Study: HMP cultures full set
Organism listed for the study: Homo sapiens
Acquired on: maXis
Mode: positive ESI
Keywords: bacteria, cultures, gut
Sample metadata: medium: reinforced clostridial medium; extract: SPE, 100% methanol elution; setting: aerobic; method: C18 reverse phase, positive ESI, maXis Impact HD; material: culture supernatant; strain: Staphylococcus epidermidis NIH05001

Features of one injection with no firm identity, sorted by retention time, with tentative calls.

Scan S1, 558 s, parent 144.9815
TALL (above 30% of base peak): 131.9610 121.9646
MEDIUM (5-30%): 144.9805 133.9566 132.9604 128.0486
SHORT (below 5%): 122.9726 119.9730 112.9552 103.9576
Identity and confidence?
Reads as inorganic or metal-containing ion. (p = 0.80)

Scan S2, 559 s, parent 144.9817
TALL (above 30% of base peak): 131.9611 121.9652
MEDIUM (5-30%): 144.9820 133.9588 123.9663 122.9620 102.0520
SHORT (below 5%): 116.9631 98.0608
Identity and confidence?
Reads as inorganic or metal-containing ion. (p = 0.80)

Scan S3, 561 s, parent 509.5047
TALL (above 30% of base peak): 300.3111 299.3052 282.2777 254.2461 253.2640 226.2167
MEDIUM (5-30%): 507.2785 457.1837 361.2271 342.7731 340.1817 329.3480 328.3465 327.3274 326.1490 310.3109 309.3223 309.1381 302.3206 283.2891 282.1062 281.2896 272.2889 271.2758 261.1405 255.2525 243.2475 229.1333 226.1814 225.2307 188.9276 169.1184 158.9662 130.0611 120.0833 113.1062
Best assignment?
Low-mass fragments fit 113.1062 C6H13N2+. Candidate ion formulas, none certain: C32H65N2O2+ 0.48. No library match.

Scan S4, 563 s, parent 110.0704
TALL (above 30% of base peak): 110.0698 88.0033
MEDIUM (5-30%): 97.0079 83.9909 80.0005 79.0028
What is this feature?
Tentative composition C5H8N3+. A better scan would help confirm this.

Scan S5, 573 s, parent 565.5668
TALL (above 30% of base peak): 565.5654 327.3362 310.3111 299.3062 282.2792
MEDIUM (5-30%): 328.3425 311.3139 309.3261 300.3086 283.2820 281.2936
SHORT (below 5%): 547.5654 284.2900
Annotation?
Likely N-[2-(hexadecanoylamino)ethyl]octadecanamide, CCCCCCCCCCCCCCCCCC(=O)NCCNC(=O)CCCCCCCCCCCCCCC or a close isomer (C36H72N2O2, [M+H]+). Class: Fatty Acyls. (p = 0.73).
Peak assignments: 281.2936 C18H37N2+ | 282.2792 C18H36NO+ | 299.3062 C18H39N2O+ | 309.3261 C20H41N2+ | 310.3111 C20H40NO+ | 327.3362 C20H43N2O+ | 565.5654 C36H73N2O2+ (precursor)
Possible structures for C36H72N2O2 [M+H]+ (probability): N-[2-(hexadecanoylamino)ethyl]octadecanamide, CCCCCCCCCCCCCCCCCC(=O)NCCNC(=O)CCCCCCCCCCCCCCC 0.73 | not listed 0.27

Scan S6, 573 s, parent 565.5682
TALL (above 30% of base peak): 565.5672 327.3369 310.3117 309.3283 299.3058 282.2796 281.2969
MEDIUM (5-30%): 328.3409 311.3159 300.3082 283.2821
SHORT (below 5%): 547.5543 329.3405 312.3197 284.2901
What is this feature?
Likely N-[2-(hexadecanoylamino)ethyl]octadecanamide, CCCCCCCCCCCCCCCCCC(=O)NCCNC(=O)CCCCCCCCCCCCCCC or a close isomer (C36H72N2O2, [M+H]+). Class: Fatty Acyls. (p = 0.73).
Peak assignments: 282.2796 C18H36NO+ | 299.3058 C18H39N2O+ | 310.3117 C20H40NO+ | 327.3369 C20H43N2O+ | 565.5672 C36H73N2O2+ (precursor)
Possible structures for C36H72N2O2 [M+H]+ (probability): N-[2-(hexadecanoylamino)ethyl]octadecanamide, CCCCCCCCCCCCCCCCCC(=O)NCCNC(=O)CCCCCCCCCCCCCCC 0.73 | not listed 0.27

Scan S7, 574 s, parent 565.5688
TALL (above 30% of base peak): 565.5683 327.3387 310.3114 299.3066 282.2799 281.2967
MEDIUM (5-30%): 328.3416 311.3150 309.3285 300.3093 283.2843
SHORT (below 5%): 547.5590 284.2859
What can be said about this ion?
Likely N-[2-(hexadecanoylamino)ethyl]octadecanamide, CCCCCCCCCCCCCCCCCC(=O)NCCNC(=O)CCCCCCCCCCCCCCC or a close isomer (C36H72N2O2, [M+H]+). Class: Fatty Acyls. (p = 0.73).
Peak assignments: 282.2799 C18H36NO+ | 299.3066 C18H39N2O+ | 310.3114 C20H40NO+ | 565.5683 C36H73N2O2+ (precursor)
Possible structures for C36H72N2O2 [M+H]+ (probability): N-[2-(hexadecanoylamino)ethyl]octadecanamide, CCCCCCCCCCCCCCCCCC(=O)NCCNC(=O)CCCCCCCCCCCCCCC 0.73 | not listed 0.27

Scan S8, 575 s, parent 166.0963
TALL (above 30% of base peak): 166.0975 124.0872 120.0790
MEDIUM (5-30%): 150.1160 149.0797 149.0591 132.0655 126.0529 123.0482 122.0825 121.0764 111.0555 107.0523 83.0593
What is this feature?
Low-mass fragments fit 111.0555 C5H7N2O+. Formula: undetermined. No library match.

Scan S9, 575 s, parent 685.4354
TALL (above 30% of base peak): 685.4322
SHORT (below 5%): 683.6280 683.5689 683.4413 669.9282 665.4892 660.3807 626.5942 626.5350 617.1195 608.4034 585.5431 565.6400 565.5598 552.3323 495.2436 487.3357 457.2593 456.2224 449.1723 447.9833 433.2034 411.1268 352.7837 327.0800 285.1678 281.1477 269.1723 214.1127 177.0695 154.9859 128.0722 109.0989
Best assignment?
Tentative composition C42H63NaO4P+. A better scan would help confirm this.

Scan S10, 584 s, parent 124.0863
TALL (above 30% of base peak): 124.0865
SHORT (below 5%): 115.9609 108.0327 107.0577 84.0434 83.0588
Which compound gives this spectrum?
Ion formula C6H10N3+; adduct and structure open. A better scan would help confirm this.

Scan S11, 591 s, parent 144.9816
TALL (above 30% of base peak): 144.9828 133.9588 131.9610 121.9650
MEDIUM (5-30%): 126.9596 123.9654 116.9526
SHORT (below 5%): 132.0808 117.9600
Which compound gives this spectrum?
Reads as inorganic or metal-containing ion. (p = 0.80)

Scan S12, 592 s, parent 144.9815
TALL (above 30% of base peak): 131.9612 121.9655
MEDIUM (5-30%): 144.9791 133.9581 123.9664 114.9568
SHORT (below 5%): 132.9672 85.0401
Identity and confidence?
Reads as inorganic or metal-containing ion. (p = 0.80)

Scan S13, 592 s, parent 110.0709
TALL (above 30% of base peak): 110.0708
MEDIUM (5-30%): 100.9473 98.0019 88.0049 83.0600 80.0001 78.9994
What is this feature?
C5H8N3+; most likely C5H7N3 as [M+H]+. No structure assigned.

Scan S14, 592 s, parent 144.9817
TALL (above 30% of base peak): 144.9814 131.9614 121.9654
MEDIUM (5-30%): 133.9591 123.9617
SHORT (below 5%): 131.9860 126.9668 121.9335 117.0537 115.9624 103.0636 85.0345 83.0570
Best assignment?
Reads as inorganic or metal-containing ion. (p = 0.80)

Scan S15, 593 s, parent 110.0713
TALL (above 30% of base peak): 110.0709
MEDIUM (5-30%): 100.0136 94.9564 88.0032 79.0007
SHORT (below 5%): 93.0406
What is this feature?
C5H8N3+; most likely C5H7N3 as [M+H]+. No structure assigned.

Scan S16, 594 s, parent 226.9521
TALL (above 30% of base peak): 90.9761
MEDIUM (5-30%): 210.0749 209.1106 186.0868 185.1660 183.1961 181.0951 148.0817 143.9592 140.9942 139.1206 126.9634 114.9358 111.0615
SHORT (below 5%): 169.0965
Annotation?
Reads as salt cluster ion (C3HO4F3Na3+). A better scan would help confirm this. (p = 0.95)
